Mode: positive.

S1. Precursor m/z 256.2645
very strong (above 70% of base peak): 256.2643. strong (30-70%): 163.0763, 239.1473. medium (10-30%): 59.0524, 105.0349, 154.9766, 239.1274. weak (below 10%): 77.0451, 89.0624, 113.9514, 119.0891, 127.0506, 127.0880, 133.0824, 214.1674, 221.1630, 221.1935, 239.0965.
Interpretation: Ion formula probably C16H34NO+. This spectrum alone may not be enough to confirm it. tR 2.4 min.

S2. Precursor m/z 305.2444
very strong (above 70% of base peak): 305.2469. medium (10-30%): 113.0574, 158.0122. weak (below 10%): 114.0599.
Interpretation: Ion formula probably C18H34NaO2+. Another ion of the same compound would help confirm this. tR 2.4 min.

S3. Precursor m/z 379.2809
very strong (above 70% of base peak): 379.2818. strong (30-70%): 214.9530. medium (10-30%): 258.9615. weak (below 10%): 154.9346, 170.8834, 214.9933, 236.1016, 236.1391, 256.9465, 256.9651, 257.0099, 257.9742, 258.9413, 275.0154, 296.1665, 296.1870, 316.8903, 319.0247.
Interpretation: Ion formula probably C21H40NaO4+. Another ion of the same compound would help confirm this. tR 2.9 min.

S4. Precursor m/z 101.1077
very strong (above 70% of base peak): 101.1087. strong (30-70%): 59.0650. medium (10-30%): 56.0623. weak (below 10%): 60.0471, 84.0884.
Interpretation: Ion formula probably C5H13N2+. Possibly formed in the source. tR 3.0 min.

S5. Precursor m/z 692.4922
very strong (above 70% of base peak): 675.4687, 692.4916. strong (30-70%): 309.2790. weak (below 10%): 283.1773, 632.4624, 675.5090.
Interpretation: Precursor loses NH3 to 675.4687. tR 3.1 min.

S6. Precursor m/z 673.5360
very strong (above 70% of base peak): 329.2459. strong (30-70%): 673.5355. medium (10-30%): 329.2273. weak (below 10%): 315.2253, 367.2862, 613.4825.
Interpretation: Candidate ion formulas, none certain: C42H73O6+ (score 0.69, explains 91%). If right, neutral C42H72O6, [M+H]+. Under C42H73O6+: peaks explained: 613.4825 C39H65O5+, 367.2862 C22H39O4+, 329.2459 C22H33O2+, 329.2273 C25H29+. tR 3.2 min.

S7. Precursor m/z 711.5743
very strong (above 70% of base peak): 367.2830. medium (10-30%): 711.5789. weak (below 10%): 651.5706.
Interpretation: Tentatively the lipid MG 17:0 (C20H40O4, [2M+Na]+). Another ion of the same compound would help confirm this. tR 3.2 min.

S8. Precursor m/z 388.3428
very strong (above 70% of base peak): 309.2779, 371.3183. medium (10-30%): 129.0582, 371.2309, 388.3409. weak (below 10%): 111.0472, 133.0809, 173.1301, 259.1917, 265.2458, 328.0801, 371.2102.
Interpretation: [M+NH4]+ of C22H42O4; a weak lead is 2-(2-hydroxyethoxy)ethyl (Z)-octadec-9-enoate, CCCCCCCCC=CCCCCCCCC(=O)OCCOCCO or something close to it. tR 3.3 min.
Chance of each structure for C22H42O4 [M+NH4]+: 2-(2-hydroxyethoxy)ethyl (Z)-octadec-9-enoate, CCCCCCCCC=CCCCCCCCC(=O)OCCOCCO: 0.58 | none of these: 0.42
Peak formulas, by exact mass: 388.3409 C22H46NO4+ precursor | 371.3183 C22H43O4+ loss of NH3 | 309.2779 C20H37O2+ loss of C2H9NO2 | 259.1917 C14H27O4+ loss of C8H19N

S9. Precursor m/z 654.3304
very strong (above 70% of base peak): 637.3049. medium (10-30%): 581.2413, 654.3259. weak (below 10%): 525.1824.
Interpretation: Precursor loses NH3 to 637.3049. Candidate ion formulas, none certain: C29H52NO15+ (score 0.51, explains 100%); C42H44N3O4+ (score 0.12, explains 100%). If right, neutral C29H48O15, [M+NH4]+. Under C29H52NO15+: fragment formulas: 637.3049 C29H49O15+, 581.2413 C25H41O15+, 525.1824 C21H33O15+. tR 3.4 min.

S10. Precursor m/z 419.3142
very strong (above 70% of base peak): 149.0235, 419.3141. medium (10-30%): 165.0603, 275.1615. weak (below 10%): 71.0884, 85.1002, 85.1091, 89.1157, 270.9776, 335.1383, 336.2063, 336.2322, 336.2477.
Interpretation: C26H43O4+; most likely C26H42O4 as [M+H]+. No structure assigned. tR 3.4 min.
Chance of each structure for C26H42O4 [M+H]+: Diisononyl phthalate, CC(C)CCCCCCOC(=O)c1ccccc1C(=O)OCCCCCCC(C)C: 0.09 | Octyl decyl phthalate, CCCCCCCCCCOC(=O)c1ccccc1C(=O)OCCCCCCCC: 0.04 | 2-(15-methylheptadecoxycarbonyl)benzoic acid, CCC(C)CCCCCCCCCCCCCCOC(=O)c1ccccc1C(=O)O: 0.03 | none of these: 0.84
Peak formulas, by exact mass: 419.3141 C26H43O4+ precursor | 149.0235 C8H5O3+ | 85.1002 C6H13+

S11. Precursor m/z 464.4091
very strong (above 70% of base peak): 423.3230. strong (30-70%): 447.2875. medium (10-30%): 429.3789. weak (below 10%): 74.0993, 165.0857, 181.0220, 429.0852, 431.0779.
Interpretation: Ion formula probably C29H54NO3+. A better scan would help confirm this. Some main peaks are unassigned, so the spectrum may be mixed. tR 3.6 min.

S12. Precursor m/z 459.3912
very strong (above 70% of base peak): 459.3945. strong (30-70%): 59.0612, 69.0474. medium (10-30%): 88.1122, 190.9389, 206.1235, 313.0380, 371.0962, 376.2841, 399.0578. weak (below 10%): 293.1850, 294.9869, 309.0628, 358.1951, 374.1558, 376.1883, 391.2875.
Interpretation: Small ions: 88.1122 C5H14N+, 59.0612 C2H7N2+. tR 3.7 min.

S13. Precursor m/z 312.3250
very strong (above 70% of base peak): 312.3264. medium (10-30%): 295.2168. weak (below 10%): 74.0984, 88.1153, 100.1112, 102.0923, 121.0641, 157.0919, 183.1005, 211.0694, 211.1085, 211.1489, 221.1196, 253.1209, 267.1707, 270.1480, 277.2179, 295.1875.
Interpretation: Ion formula probably C20H42NO+. This spectrum alone may not be enough to confirm it. tR 3.9 min.

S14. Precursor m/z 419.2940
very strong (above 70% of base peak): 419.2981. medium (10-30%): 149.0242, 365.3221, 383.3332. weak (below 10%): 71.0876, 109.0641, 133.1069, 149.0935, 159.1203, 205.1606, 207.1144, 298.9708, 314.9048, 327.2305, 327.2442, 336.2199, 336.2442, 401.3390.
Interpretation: No annotation. tR 4.0 min.

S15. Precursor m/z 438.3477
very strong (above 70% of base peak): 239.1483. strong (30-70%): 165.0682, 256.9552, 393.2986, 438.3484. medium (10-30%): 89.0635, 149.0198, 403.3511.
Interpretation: Ion formula probably C26H46NO4+. The selected precursor is its M+2 isotope peak. tR 4.0 min.

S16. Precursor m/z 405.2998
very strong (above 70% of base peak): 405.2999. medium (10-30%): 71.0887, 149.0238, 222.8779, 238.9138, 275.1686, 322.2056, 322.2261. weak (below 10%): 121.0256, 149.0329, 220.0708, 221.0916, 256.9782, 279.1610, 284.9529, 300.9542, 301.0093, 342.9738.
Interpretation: Composition C25H41O4+; not identified further. A better scan would help confirm this. tR 4.3 min.

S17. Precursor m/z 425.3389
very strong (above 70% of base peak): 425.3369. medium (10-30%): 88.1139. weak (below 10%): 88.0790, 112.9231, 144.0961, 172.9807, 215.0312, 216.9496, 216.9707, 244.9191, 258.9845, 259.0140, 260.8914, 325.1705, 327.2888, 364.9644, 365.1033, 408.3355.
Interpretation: Composition C27H46NaO2+; not identified further. Another ion of the same compound would help confirm this. tR 4.4 min.

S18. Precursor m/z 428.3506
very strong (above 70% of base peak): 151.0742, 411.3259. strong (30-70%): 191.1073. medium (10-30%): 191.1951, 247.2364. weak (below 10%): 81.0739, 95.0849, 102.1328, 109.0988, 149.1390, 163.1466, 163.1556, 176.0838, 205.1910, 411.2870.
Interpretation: Composition C28H46NO2+; not identified further. tR 4.6 min.
Chance of each structure for C28H42O2 [M+NH4]+: gamma-Tocotrienol, CC(C)=CCCC(C)=CCCC(C)=CCCC1(C)CCc2cc(O)c(C)c(C)c2O1: 0.10 | beta-Tocotrienol, CC(C)=CCCC(C)=CCCC(C)=CCCC1(C)CCc2c(C)c(O)cc(C)c2O1: 0.07 | CC(C)=CCCC(C)=CCCC(C)=CCCC1(C)CCc2c(cc(C)c(O)c2C)O1: 0.04 | COc1cc(C)c2c(c1)CCC(C)(CCC=C(C)CCC=C(C)CCC=C(C)C)O2: 0.04 | none of these: 0.75
Peak formulas, by exact mass: 411.3259 C28H43O2+ loss of NH3 | 191.1073 C12H15O2+

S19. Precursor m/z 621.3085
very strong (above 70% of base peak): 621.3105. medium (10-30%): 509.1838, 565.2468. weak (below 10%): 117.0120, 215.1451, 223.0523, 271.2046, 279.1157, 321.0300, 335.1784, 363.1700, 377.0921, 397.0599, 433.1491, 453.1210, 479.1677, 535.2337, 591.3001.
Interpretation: Ion formula probably C33H51O7P2+. tR 4.8 min.
Chance of each structure for C33H50O7P2 [M+H]+: CC(C)(C)c1ccc(OP2OCC3(CO2)COP(=O)(Oc2ccc(C(C)(C)C)cc2C(C)(C)C)OC3)c(C(C)(C)C)c1: 0.39 | none of these: 0.61
Peak formulas, by exact mass: 621.3105 C33H51O7P2+ precursor | 591.3001 C32H49O6P2+ loss of CH2O | 565.2468 C29H43O7P2+ loss of C4H8 | 509.1838 C25H35O7P2+ loss of C8H16 | 453.1210 C21H27O7P2+ loss of C12H24 | 397.0599 C17H19O7P2+ | 377.0921 C15H23O7P2+ | 271.2046 C19H27O+ | 223.0523 C11H12O3P+

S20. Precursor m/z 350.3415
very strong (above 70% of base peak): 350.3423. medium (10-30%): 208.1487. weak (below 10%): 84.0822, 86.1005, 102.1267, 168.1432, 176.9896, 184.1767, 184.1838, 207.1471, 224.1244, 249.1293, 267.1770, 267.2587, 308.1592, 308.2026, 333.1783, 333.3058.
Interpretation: Small ions: 102.1267 C6H16N+, 84.0822 C5H10N+. Possible markers: 84.0822 (lysine or pipecolate immonium). tR 5.0 min.

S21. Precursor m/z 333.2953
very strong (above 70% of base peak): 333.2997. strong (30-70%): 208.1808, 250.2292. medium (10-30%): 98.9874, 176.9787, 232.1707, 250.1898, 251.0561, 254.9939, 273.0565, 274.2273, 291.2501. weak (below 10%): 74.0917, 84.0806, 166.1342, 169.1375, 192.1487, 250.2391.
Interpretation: Precursor loses C3H6 to 291.2501. Small ions: 84.0806 C5H10N+. tR 5.0 min.

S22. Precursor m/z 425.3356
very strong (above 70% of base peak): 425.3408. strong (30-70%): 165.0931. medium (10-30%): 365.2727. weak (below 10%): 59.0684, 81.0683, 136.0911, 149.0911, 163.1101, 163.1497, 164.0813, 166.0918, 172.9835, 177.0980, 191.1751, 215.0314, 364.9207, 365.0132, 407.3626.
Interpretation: Ion formula probably C29H45O2+. A better scan would help confirm this. tR 5.0 min.

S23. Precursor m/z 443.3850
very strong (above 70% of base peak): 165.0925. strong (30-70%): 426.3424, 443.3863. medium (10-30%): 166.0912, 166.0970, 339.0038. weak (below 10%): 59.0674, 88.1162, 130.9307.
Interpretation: Ion formula probably C30H51O2+. Another ion of the same compound would help confirm this. tR 5.1 min.

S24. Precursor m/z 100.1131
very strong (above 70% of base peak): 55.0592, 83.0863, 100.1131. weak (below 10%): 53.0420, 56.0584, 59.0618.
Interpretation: Precursor loses NH3 to 83.0863. Small ions: 83.0863 C6H11+. tR 5.1 min.

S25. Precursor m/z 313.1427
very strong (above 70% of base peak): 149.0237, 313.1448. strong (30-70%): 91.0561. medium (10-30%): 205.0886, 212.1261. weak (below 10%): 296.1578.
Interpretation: Composition C19H21O4+; not identified further. A better scan would help confirm this. tR 5.3 min.

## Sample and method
Organism: Homo sapiens
Method: positive ion mode
Material: white adipose tissue
Dose: 1 uM
Time: 7 days
Project: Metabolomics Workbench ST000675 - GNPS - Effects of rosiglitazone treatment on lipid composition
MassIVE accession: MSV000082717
